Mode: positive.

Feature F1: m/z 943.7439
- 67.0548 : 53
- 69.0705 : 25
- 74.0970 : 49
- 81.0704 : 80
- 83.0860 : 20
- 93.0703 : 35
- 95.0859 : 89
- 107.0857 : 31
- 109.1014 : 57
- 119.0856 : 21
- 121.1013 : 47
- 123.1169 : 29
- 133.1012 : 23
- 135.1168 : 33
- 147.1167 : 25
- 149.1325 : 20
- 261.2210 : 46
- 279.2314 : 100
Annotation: Small ions: 149.1325 C11H17+, 119.0856 C9H11+, 109.1014 C8H13+, 107.0857 C8H11+, 95.0859 C7H11+, 93.0703 C7H9+, 81.0704 C6H9+, 74.0970 C4H12N+. Formula: undetermined. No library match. tR 10.5 min.

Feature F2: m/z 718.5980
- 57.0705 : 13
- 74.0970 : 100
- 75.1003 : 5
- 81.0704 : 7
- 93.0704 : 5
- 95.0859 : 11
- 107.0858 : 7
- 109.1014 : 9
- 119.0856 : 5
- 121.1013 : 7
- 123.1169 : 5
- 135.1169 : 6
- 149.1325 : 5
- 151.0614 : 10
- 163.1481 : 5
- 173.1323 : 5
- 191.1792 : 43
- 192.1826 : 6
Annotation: Main product ions: 191.1792 C14H23+, 109.1014 C8H13+, 95.0859 C7H11+, 57.0705 C4H9+. Best ion formula, uncertain: C44H80NO6+. tR 10.4 min.

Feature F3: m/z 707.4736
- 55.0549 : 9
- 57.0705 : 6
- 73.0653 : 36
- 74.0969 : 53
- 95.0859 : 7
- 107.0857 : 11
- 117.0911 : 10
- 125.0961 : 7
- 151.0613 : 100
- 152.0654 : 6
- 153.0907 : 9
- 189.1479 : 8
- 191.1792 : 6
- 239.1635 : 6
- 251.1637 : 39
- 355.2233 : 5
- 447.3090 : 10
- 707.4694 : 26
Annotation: Small ions: 151.0613 C6H7N4O+, 125.0961 C8H13O+, 117.0911 C6H13O2+, 107.0857 C8H11+, 95.0859 C7H11+, 74.0969 C4H12N+, 73.0653 C4H9O+. Formula: undetermined. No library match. tR 10.5 min.

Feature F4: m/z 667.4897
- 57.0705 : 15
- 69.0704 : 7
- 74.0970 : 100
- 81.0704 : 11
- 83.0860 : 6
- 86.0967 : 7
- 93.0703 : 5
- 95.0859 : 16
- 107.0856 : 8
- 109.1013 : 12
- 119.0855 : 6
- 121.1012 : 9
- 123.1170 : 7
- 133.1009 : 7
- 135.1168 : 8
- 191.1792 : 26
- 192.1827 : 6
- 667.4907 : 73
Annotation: Small ions: 109.1013 C8H13+, 107.0856 C8H11+, 95.0859 C7H11+, 86.0967 C5H12N+, 83.0860 C6H11+, 81.0704 C6H9+, 74.0970 C4H12N+, 69.0704 C5H9+. Candidate ion formulas, none certain: C37H67N2O8+ 0.29. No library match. tR 10.4 min.

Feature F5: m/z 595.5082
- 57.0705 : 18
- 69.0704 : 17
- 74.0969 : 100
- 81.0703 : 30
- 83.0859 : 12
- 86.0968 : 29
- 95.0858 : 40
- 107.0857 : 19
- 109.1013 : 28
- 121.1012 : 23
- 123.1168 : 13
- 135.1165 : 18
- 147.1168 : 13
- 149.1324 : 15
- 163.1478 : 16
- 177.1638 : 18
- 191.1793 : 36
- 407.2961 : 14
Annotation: Small ions: 163.1478 C12H19+, 109.1013 C8H13+, 107.0857 C8H11+, 95.0858 C7H11+, 86.0968 C5H12N+, 81.0703 C6H9+, 74.0969 C4H12N+, 69.0704 C5H9+. Formula: undetermined. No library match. tR 10.5 min.

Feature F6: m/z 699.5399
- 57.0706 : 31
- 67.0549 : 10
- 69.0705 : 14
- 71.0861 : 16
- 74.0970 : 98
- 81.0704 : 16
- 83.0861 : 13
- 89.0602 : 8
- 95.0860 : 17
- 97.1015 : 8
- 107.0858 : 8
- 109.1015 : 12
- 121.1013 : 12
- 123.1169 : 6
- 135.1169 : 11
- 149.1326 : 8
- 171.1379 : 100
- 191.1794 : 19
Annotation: Small ions: 171.1379 C10H19O2+, 109.1015 C8H13+, 107.0858 C8H11+, 97.1015 C7H13+, 95.0860 C7H11+, 89.0602 C4H9O2+, 83.0861 C6H11+, 81.0704 C6H9+. Formula: undetermined. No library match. tR 10.5 min.

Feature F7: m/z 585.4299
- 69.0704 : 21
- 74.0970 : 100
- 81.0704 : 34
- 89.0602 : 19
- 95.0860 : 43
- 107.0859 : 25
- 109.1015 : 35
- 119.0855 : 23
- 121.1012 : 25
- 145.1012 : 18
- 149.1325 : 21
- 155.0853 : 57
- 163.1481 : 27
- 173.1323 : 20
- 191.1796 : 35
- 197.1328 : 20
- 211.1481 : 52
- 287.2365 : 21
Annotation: Small ions: 163.1481 C12H19+, 155.0853 C12H11+, 119.0855 C9H11+, 109.1015 C8H13+, 107.0859 C8H11+, 95.0860 C7H11+, 81.0704 C6H9+, 74.0970 C4H12N+. Formula: undetermined. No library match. tR 10.5 min.

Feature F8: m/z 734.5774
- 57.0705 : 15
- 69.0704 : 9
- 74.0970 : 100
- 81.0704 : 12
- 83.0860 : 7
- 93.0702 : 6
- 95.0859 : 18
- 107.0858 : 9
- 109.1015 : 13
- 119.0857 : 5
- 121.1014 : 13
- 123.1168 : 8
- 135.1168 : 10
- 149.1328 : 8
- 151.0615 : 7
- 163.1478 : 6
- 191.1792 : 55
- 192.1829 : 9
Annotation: Candidate ion formulas, none certain: C40H80NO10+ 0.73. If C40H80NO10+: assigned ions: 191.1792 C14H23+, 74.0970 C4H12N+. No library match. tR 10.5 min.

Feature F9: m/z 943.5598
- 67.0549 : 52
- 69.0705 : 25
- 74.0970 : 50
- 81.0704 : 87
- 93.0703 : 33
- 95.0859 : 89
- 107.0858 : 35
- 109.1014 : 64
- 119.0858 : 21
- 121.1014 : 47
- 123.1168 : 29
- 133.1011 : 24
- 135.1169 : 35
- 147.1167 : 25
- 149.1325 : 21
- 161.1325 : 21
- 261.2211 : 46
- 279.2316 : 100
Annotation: Small ions: 161.1325 C12H17+, 149.1325 C11H17+, 119.0858 C9H11+, 109.1014 C8H13+, 107.0858 C8H11+, 95.0859 C7H11+, 93.0703 C7H9+, 81.0704 C6H9+. Formula: undetermined. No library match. tR 10.4 min.

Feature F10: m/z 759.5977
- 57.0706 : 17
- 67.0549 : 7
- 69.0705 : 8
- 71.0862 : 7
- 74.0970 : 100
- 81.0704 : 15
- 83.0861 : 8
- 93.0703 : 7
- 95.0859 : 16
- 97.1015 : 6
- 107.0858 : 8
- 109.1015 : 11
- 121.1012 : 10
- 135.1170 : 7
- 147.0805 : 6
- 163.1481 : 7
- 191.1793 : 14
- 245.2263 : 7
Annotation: Small ions: 163.1481 C12H19+, 109.1015 C8H13+, 107.0858 C8H11+, 97.1015 C7H13+, 95.0859 C7H11+, 93.0703 C7H9+, 83.0861 C6H11+, 81.0704 C6H9+. Formula: undetermined. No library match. tR 10.5 min.

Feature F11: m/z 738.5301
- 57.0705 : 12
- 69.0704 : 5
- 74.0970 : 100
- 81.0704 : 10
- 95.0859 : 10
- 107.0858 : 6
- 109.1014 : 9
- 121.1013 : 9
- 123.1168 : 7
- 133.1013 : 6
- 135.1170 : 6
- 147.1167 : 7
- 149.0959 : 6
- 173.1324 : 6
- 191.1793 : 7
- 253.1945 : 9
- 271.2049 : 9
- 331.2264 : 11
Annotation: Small ions: 109.1014 C8H13+, 107.0858 C8H11+, 95.0859 C7H11+, 81.0704 C6H9+, 74.0970 C4H12N+, 69.0704 C5H9+. Candidate ion formulas, none certain: C45H72NO7+ 0.58. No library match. tR 10.5 min.

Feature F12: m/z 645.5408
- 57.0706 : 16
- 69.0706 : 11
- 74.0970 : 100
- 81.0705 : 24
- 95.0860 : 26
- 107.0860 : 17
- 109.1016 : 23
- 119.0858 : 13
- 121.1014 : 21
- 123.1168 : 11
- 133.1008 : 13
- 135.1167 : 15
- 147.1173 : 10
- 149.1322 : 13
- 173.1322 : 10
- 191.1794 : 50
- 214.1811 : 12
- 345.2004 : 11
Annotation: Small ions: 119.0858 C9H11+, 109.1016 C8H13+, 107.0860 C8H11+, 95.0860 C7H11+. Formula: undetermined. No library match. tR 10.5 min.

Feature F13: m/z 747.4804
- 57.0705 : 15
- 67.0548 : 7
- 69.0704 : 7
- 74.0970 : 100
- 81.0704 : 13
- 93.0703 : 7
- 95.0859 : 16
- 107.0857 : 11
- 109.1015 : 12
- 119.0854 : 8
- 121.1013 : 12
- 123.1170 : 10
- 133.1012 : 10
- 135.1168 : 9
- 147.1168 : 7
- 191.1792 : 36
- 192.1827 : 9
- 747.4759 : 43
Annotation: Small ions: 119.0854 C9H11+, 109.1015 C8H13+, 107.0857 C8H11+, 95.0859 C7H11+, 93.0703 C7H9+, 81.0704 C6H9+, 74.0970 C4H12N+, 67.0548 C5H7+. Formula: undetermined. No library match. tR 10.4 min.

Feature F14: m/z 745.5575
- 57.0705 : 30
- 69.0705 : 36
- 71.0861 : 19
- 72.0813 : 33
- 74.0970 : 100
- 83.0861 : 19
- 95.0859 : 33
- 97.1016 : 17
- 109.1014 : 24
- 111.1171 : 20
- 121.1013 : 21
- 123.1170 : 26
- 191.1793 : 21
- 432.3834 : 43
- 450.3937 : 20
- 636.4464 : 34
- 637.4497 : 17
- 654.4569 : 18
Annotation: Small ions: 111.1171 C8H15+, 109.1014 C8H13+, 97.1016 C7H13+, 95.0859 C7H11+, 83.0861 C6H11+, 74.0970 C4H12N+, 72.0813 C4H10N+. Formula: undetermined. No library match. tR 10.5 min.

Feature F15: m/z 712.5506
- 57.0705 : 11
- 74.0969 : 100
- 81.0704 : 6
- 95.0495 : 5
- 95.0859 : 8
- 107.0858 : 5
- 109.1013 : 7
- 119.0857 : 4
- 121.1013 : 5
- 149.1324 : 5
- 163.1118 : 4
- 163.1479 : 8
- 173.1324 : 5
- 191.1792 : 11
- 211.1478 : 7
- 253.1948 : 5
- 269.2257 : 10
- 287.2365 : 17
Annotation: Candidate ion formulas, none certain: C44H74NO6+ 0.82. If C44H74NO6+: assigned ions: 287.2365 C20H31O+, 191.1792 C14H23+, 57.0705 C4H9+. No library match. tR 10.5 min.

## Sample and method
Source given for the study: environmental samples
MS platform: Q Exactive HF
Preparation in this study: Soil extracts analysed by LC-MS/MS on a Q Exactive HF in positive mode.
Sample: setting: forest; method: positive mode LC-MS/MS, Q Exactive HF; material: forest soil
Project: Tuebingen Forest Soil Meta-Metabolome
